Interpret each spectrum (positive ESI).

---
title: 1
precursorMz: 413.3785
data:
  - [95.0860, 0.073, "C7H11+"]
  - [149.1352, 0.070]
  - [159.1173, 0.119, "C12H15+"]
  - [161.1298, 0.057]
  - [177.1252, 0.061]
  - [201.1640, 0.068, "C15H21+"]
  - [395.3670, 0.569, "C29H47+"]
  - [396.3733, 0.091]
  - [411.3191, 0.059]
  - [413.3770, 1.000, "C29H49O+ (precursor)"]
Annotation: Ion C29H49O+, likely [M+H]+ of C29H48O; structure open. Likely class: Steroids and steroid derivatives. (p = 0.87). Retention time: 7.7 min.
Possible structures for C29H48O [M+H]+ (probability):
  24-Methylenelophenol, C=C(CCC(C)C1CCC2C3=CCC4C(C)C(O)CCC4(C)C3CCC21C)C(C)C 0.13
  C=C(C)C(CC)CCC(C)C1CCC2C3CC=C4CCCC(O)C4(C)C3CCC12C 0.06
  other 0.81

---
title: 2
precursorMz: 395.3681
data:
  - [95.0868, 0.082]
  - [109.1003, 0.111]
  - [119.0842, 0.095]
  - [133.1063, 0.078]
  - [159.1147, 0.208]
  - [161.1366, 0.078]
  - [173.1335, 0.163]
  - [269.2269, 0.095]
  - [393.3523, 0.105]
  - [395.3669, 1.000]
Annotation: Ion formula probably C29H47+. This scan alone may not settle the call. Retention time: 7.7 min.

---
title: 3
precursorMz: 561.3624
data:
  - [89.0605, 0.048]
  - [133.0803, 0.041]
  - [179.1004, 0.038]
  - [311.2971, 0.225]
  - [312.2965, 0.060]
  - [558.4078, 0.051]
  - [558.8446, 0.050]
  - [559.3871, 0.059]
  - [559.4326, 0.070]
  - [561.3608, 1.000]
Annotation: No confident formula. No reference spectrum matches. Retention time: 7.7 min.

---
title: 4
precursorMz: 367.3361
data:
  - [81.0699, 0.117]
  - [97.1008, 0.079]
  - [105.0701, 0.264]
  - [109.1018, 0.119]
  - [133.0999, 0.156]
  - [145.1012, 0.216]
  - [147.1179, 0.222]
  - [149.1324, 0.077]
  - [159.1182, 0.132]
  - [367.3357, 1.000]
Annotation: The ion is C27H43+. Retention time: 7.8 min.

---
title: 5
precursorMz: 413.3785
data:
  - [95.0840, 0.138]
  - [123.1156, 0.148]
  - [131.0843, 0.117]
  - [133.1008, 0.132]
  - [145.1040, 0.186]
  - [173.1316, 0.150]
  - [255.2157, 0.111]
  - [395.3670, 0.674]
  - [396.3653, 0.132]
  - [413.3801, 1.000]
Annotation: Neutral losses: H2O to 395.3670. Candidate ion formulas, none certain: C29H49O+ (35% of fragment height). Under C29H49O+: fragment formulas: 395.3670 C29H47+, 173.1316 C13H17+, 133.1008 C10H13+, 131.0843 C10H11+, 123.1156 C9H15+. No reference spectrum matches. Retention time: 7.8 min.

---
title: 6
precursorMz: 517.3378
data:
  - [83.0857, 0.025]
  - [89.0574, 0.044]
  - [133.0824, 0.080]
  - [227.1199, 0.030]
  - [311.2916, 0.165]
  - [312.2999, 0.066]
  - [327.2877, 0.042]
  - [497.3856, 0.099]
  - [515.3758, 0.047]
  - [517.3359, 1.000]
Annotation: Ion formula probably C27H49O9+. This scan alone may not settle the call. Retention time: 7.8 min.

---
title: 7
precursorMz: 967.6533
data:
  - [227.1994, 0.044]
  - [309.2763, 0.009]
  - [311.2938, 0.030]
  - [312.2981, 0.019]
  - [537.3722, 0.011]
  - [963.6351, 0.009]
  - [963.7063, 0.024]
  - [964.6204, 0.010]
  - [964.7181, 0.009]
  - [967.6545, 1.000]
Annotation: Ion formula probably C48H96NaO17+. This ion alone may not settle the call. Retention time: 7.8 min.

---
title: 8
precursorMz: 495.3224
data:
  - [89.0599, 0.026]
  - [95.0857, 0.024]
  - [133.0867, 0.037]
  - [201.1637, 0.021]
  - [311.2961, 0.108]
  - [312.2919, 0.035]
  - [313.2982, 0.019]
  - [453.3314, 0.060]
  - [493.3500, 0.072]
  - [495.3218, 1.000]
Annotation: Low-mass fragments fit 95.0857 C7H11+, 89.0599 C4H9O2+. Commonly read as 89.0599 (polyethylene glycol unit), though other structures fit. No confident formula. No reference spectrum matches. Retention time: 7.8 min.

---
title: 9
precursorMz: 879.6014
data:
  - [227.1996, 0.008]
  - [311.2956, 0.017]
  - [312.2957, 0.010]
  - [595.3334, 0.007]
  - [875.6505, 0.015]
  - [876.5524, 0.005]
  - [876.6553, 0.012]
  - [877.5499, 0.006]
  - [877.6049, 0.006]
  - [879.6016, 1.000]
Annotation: Ion formula probably C44H88NaO15+. This ion alone may not settle the call. Retention time: 7.8 min.

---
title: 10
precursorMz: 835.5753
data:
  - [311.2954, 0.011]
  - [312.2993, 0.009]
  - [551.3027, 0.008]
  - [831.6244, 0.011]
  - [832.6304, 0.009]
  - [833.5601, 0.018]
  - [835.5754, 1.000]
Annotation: Ion formula probably C42H84NaO14+. This ion alone may not settle the call. Retention time: 7.8 min.

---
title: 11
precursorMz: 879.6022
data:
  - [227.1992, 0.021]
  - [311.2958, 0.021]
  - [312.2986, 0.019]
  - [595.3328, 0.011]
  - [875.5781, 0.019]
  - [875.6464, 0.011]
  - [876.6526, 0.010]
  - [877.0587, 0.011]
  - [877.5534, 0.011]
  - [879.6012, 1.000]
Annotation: Ion formula probably C44H88NaO15+. This ion alone may not settle the call. Retention time: 7.8 min.

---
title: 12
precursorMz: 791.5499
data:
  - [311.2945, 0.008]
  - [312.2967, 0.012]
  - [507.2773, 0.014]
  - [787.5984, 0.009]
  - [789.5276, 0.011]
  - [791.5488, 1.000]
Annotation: Ion formula probably C40H80NaO13+. This ion alone may not settle the call. Retention time: 7.9 min.

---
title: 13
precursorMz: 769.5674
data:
  - [89.0593, 0.037]
  - [133.0865, 0.039]
  - [177.1107, 0.047, "C8H17O4+"]
  - [311.2945, 1.000, "C20H39O2+"]
  - [312.2992, 0.186]
  - [313.3014, 0.035]
  - [443.3706, 0.033]
  - [766.4929, 0.027]
  - [767.4687, 0.022]
  - [769.5635, 0.124, "C40H81O13+ (precursor)"]
Annotation: Ion C40H81O13+, likely [M+H]+ of C40H80O13; structure open. This scan alone may not settle the call. (p = 0.81). Retention time: 7.9 min.
Possible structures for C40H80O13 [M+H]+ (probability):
  CCCCCCCCCCCCCCCCCC(=O)OCCOCCOCCOCCOCCOCCOCCOCCOCCOCCOCCO 0.38
  other 0.62

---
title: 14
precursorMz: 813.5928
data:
  - [89.0602, 0.059, "C4H9O2+"]
  - [133.0886, 0.052]
  - [177.1093, 0.060]
  - [309.2781, 0.051, "C20H37O2+"]
  - [311.2944, 1.000, "C20H39O2+"]
  - [312.2971, 0.191]
  - [809.5342, 0.084]
  - [810.5108, 0.081]
  - [811.5234, 0.093]
  - [813.5868, 0.147, "C42H85O14+ (precursor)"]
Annotation: [M+H]+ of C42H84O14; a weak lead is CCCCCCCCCCCCCCCCCC(=O)OCCOCCOCCOCCOCCOCCOCCOCCOCCOCCOCCOCCO or something close to it. This scan alone may not settle the call. (p = 0.54). Retention time: 7.9 min.
Possible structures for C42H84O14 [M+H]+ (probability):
  CCCCCCCCCCCCCCCCCC(=O)OCCOCCOCCOCCOCCOCCOCCOCCOCCOCCOCCOCCO 0.54
  CCCCCCCCC(CCCCCCCC)C(=O)OCCOCCOCCOCCOCCOCCOCCOCCOCCOCCOCCOCCO 0.03
  other 0.43

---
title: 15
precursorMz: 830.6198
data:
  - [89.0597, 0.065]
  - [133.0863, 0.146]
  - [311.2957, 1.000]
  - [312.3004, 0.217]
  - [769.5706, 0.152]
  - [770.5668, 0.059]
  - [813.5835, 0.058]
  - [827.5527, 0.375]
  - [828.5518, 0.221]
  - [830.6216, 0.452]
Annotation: Ion formula probably C42H88NO14+. This scan alone may not settle the call. Retention time: 7.9 min.

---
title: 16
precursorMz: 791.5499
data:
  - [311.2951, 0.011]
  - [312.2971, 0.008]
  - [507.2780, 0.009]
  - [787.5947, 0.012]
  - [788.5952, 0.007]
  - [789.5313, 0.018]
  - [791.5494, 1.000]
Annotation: The ion is C40H80NaO13+. This ion alone may not settle the call. Retention time: 7.9 min.

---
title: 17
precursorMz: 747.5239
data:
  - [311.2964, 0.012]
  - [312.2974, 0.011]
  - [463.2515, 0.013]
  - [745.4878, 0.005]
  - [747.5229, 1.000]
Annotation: Ion formula probably C38H76NaO12+. This scan alone may not settle the call. Retention time: 7.9 min.

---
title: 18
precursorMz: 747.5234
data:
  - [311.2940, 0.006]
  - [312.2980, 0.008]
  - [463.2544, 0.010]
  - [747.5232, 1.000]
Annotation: Ion formula probably C38H76NaO12+. This scan alone may not settle the call. Retention time: 7.9 min.

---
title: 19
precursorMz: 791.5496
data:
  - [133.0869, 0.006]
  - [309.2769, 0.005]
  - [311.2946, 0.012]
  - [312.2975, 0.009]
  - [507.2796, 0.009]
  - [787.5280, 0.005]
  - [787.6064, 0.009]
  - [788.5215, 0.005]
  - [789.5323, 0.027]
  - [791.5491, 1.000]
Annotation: The ion is C40H80NaO13+. This ion alone may not settle the call. Retention time: 7.9 min.

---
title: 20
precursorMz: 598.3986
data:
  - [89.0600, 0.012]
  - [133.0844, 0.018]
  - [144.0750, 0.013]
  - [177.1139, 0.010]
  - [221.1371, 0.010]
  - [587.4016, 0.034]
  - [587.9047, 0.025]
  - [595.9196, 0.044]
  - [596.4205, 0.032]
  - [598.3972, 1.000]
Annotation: Low-mass fragments fit 89.0600 C4H9O2+. Commonly read as 89.0600 (polyethylene glycol unit), though other structures fit. No confident formula. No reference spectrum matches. Retention time: 8.0 min.

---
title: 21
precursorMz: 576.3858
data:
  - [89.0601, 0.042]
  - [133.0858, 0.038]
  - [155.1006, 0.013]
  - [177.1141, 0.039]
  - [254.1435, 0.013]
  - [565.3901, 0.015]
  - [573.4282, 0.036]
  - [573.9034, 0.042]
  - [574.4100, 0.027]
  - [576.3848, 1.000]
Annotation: Low-mass fragments fit 133.0858 C6H13O3+, 89.0601 C4H9O2+. Commonly read as 133.0858 (polyethylene glycol unit), 89.0601 (polyethylene glycol unit), though other structures fit. No confident formula. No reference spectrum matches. Retention time: 8.0 min.

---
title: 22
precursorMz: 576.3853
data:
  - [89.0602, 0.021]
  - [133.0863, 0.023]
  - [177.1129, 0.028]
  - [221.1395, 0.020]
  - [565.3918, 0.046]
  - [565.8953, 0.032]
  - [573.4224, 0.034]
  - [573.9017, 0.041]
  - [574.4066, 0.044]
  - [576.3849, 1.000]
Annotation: Low-mass fragments fit 133.0863 C6H13O3+, 89.0602 C4H9O2+. Commonly read as 133.0863 (polyethylene glycol unit), 89.0602 (polyethylene glycol unit), though other structures fit. No confident formula. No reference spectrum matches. Retention time: 8.0 min.

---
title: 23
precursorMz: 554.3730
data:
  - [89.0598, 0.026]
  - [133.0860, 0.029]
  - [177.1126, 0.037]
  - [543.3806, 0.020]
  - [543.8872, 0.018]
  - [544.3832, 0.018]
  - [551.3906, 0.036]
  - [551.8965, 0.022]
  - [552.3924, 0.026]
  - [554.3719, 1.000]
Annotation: Low-mass fragments fit 133.0860 C6H13O3+, 89.0598 C4H9O2+. Commonly read as 133.0860 (polyethylene glycol unit), 89.0598 (polyethylene glycol unit), though other structures fit. No confident formula. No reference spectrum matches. Retention time: 8.1 min.

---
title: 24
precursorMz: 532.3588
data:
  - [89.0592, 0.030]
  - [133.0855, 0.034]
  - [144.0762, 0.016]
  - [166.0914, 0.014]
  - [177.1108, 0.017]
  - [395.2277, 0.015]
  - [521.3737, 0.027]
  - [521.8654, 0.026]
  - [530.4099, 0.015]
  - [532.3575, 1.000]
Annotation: Low-mass fragments fit 144.0762 C5H10N3O2+, 133.0855 C6H13O3+, 89.0592 C4H9O2+. Commonly read as 133.0855 (polyethylene glycol unit), 89.0592 (polyethylene glycol unit), though other structures fit. No confident formula. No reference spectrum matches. Retention time: 8.1 min.

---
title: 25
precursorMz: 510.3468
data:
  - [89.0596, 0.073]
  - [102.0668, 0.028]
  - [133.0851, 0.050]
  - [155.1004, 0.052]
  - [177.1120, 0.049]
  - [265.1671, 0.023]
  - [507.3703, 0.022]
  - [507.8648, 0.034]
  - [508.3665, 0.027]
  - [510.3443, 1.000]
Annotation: Ion formula probably C25H54NO5P2+. This scan alone may not settle the call. Retention time: 8.1 min.

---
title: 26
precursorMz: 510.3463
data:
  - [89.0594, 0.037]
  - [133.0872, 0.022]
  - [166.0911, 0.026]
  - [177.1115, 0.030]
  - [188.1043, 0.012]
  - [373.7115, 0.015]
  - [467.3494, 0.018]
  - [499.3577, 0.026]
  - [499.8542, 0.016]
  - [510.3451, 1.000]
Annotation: Ion formula probably C25H54NO5P2+. This scan alone may not settle the call. Retention time: 8.1 min.

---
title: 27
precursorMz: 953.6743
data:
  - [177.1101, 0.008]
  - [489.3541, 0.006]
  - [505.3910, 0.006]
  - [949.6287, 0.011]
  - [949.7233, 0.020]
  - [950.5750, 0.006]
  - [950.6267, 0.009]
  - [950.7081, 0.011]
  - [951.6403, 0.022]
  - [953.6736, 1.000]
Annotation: Ion formula probably C48H98NaO16+. This ion alone may not settle the call. Retention time: 8.1 min.

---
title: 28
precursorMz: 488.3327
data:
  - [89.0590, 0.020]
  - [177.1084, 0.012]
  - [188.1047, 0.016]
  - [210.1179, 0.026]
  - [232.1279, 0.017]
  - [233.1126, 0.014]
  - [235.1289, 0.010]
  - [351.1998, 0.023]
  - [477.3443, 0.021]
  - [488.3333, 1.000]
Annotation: Low-mass fragments fit 89.0590 C4H9O2+. Commonly read as 89.0590 (polyethylene glycol unit), though other structures fit. No confident formula. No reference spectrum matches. Retention time: 8.1 min.

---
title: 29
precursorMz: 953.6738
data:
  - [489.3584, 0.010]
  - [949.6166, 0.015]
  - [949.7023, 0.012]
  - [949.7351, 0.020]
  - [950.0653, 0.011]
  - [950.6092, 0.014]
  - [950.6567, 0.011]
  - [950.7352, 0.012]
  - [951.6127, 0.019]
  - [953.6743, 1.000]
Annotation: The ion is C48H98NaO16+. This ion alone may not settle the call. Retention time: 8.1 min.

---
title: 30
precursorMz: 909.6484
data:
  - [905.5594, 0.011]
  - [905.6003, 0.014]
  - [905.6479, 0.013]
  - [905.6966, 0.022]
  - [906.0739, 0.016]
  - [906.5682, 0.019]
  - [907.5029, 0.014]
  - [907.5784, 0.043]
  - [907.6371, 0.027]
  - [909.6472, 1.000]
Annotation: Ion formula probably C46H94NaO15+. This ion alone may not settle the call. Retention time: 8.1 min.

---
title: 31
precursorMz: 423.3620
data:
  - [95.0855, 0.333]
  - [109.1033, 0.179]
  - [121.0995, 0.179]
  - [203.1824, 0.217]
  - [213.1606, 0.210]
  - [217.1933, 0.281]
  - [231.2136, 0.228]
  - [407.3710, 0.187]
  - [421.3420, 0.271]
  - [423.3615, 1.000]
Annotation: The ion is C30H47O+. Some main peaks are unassigned, so the spectrum may be mixed. Retention time: 8.1 min.

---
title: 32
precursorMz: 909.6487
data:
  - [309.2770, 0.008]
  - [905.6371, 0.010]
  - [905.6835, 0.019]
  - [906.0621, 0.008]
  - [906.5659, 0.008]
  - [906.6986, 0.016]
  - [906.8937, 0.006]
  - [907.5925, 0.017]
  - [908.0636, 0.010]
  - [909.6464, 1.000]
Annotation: Ion formula probably C46H94NaO15+. This ion alone may not settle the call. Retention time: 8.1 min.

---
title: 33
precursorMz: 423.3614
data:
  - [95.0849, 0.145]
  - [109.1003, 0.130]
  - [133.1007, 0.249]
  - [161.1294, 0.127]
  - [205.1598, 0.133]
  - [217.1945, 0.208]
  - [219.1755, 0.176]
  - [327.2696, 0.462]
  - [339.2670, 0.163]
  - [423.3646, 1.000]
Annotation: Low-mass fragments fit 133.1007 C10H13+, 109.1003 C8H13+, 95.0849 C7H11+. No confident formula. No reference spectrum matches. Retention time: 8.2 min.

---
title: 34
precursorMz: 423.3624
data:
  - [109.1006, 0.192, "C8H13+"]
  - [133.0998, 0.144]
  - [137.1320, 0.109, "C10H17+"]
  - [201.1640, 0.121, "C15H21+"]
  - [217.1947, 0.151, "C16H25+"]
  - [219.1734, 0.212, "C15H23O+"]
  - [327.2669, 0.541, "C23H35O+"]
  - [328.2738, 0.129, "C23H36O+•"]
  - [339.2704, 0.133]
  - [423.3616, 1.000, "C30H47O+ (precursor)"]
Annotation: Ion C30H47O+, likely [M+H]+ of C30H46O; structure open. (p = 0.83). Retention time: 8.2 min.
